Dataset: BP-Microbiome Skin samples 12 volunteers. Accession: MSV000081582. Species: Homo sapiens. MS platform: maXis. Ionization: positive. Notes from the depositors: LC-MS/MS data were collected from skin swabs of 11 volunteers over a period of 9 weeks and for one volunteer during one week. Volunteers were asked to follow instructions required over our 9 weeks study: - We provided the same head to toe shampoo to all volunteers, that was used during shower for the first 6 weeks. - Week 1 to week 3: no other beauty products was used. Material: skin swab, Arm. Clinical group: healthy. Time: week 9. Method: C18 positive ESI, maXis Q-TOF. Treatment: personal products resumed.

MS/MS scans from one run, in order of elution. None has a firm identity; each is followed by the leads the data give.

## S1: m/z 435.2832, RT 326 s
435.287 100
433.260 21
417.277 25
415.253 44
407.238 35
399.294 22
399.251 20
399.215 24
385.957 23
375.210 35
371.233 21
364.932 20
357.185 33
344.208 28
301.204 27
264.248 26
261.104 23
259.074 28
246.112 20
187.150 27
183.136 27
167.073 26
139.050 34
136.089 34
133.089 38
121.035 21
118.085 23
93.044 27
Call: Best ion formula, uncertain: C24H39N2O5+. This scan alone may not settle the call.

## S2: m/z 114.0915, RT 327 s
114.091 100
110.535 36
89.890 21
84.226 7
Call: Composition C6H12NO+; not identified further. This scan alone may not settle the call.

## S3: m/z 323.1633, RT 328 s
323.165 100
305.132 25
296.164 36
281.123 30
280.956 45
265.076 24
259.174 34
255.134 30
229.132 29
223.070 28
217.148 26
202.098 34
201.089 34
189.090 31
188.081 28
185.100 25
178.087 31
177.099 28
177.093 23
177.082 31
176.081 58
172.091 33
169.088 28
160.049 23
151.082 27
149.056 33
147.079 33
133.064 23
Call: Composition C21H23O3+; not identified further. This scan alone may not settle the call. Some main peaks are unassigned, so the spectrum may be mixed.

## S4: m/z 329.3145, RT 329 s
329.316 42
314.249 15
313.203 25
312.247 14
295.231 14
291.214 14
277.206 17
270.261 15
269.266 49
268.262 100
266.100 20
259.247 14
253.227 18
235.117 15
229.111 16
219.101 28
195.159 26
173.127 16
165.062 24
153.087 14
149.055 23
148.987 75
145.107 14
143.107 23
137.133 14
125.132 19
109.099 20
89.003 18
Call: Composition C19H41N2O2+; not identified further. This scan alone may not settle the call. Some main peaks are unassigned, so the spectrum may be mixed.

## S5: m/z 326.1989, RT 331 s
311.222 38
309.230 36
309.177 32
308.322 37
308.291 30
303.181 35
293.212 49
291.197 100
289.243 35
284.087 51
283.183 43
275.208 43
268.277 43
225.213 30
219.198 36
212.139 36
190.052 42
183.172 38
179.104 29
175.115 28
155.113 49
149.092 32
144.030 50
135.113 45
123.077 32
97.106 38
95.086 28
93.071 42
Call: By mass alone: 95.086 C7H11+, 93.071 C7H9+.

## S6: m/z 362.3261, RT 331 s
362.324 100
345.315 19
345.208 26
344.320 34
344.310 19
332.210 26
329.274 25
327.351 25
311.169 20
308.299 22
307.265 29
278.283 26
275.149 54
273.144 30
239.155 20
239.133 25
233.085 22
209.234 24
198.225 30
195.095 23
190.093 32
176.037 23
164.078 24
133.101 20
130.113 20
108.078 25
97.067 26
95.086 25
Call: Best ion formula, uncertain: C20H44NO4+. This scan alone may not settle the call. Some main peaks are unassigned, so the spectrum may be mixed.

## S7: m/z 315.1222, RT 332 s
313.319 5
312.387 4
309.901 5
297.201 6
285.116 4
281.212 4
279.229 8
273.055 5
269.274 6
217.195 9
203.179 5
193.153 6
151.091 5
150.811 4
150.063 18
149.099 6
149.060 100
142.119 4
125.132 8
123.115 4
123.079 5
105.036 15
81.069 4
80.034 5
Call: [M+H]+ of C18H18O5; a weak lead is Diethylene glycol dibenzoate, O=C(OCCOCCOC(=O)c1ccccc1)c1ccccc1 or something close to it. Confidence 0.57.
Peaks:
- 149.060 = C9H9O2+
- 123.079 = C8H11O+
- 81.069 = C6H9+
Candidates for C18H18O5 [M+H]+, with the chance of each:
- Diethylene glycol dibenzoate, O=C(OCCOCCOC(=O)c1ccccc1)c1ccccc1 (43%)
- something else (57%)

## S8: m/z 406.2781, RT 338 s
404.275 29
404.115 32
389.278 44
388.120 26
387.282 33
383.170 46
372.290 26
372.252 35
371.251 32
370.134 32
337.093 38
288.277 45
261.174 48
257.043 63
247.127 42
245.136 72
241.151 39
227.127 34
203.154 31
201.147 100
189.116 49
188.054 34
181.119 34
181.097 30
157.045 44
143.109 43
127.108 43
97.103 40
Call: Best ion formula, uncertain: C20H40NO7+. This scan alone may not settle the call. Some main peaks are unassigned, so the spectrum may be mixed.

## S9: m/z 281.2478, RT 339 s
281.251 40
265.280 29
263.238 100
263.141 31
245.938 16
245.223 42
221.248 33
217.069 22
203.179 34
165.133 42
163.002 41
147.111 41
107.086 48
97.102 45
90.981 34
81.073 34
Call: Composition C18H33O2+; not identified further.

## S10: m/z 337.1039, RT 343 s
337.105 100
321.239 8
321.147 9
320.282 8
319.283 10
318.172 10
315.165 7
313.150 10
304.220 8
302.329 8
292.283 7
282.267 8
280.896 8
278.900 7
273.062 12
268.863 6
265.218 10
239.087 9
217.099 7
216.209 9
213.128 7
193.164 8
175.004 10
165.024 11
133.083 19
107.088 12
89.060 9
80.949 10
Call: Best ion formula, uncertain: C18H18NaO5+. This ion alone may not settle the call.

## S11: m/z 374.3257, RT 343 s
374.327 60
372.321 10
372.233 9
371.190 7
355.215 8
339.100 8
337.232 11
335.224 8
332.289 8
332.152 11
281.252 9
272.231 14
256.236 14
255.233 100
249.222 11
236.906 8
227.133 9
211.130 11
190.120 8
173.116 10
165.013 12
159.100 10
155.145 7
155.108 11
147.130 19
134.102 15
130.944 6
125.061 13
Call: Best ion formula, uncertain: C21H44NO4+. This scan alone may not settle the call.

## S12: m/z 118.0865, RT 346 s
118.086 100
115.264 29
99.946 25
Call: Composition C5H12NO2+; not identified further. This scan alone may not settle the call.

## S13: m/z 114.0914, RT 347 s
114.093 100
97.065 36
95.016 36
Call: Best ion formula, uncertain: C6H12NO+. Confidence 0.86.
Peaks:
- 114.093 = precursor
- 97.065 = C6H9O+

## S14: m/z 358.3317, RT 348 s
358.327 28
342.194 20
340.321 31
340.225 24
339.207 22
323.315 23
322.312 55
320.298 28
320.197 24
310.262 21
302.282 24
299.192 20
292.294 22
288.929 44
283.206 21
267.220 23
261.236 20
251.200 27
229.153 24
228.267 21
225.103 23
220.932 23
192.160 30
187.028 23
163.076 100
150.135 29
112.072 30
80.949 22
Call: Best ion formula, uncertain: C21H44NO3+. Some main peaks are unassigned, so the spectrum may be mixed.

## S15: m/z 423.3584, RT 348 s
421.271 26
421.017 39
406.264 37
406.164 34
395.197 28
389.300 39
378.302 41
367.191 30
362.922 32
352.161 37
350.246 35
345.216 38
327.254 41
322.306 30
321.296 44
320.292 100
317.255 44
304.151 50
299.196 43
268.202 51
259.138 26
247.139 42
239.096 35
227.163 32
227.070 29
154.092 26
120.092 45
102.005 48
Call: Best ion formula, uncertain: C25H47N2O3+. This scan alone may not settle the call. Some main peaks are unassigned, so the spectrum may be mixed.
